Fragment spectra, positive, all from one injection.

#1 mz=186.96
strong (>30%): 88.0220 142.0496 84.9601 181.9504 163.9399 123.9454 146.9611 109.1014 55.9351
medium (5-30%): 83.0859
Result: Likely inorganic or metal-containing ion. A better scan would help confirm this. Estimated probability 0.78. RT 4.0 min.

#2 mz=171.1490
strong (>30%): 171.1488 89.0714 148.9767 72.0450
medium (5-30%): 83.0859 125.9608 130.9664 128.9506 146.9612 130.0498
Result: By mass alone: 89.0714 C3H9N2O+, 83.0859 C6H11+, 72.0450 C3H6NO+. Formula: undetermined. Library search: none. RT 4.1 min.

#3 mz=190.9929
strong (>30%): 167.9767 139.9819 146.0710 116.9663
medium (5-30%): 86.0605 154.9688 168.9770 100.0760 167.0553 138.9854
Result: Likely inorganic or metal-containing ion. A better scan would help confirm this. Estimated probability 0.78. RT 4.1 min.

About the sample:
Species: Nostoc punctiforme
Mass spectrometer: Q Exactive
Study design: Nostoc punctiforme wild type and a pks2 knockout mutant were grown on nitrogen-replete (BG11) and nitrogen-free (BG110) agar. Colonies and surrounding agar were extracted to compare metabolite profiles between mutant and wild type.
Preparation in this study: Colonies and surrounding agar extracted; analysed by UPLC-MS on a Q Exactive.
Sample metadata: genotype: pks2 knockout; strain: ATCC 29133 (PCC 73102); medium: BG11 agar (with nitrogen); extract: colony and surrounding agar
Title: Nostoc punctiforme ATCC 29133
